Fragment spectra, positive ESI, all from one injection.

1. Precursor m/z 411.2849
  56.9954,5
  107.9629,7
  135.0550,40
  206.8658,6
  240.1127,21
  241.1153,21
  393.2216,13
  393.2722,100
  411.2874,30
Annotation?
Ion formula probably C25H36N3O2+. What was isolated is the M+1 isotope of that ion. Observed at 4162 s.

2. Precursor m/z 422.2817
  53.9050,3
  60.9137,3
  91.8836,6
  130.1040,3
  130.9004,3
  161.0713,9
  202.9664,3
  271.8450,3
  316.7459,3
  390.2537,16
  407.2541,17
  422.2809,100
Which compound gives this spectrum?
Composition C26H36N3O2+; not identified further. A better scan would help confirm this. Observed at 4334 s.

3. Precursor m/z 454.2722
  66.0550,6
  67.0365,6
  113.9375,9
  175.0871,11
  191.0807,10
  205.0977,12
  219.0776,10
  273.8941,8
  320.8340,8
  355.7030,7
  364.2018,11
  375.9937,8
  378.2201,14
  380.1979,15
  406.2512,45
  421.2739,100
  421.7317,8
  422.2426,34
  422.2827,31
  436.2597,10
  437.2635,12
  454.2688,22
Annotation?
Candidate ion formulas, none certain: C26H36N3O4+ (67% of fragment height). Observed at 4383 s.

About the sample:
Source: Streptomyces coelicolor
Mass spectrometer: Diones UltiMate 3000
Preparation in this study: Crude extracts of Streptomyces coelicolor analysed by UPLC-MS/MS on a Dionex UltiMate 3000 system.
Title: Streptomyces data August 2019
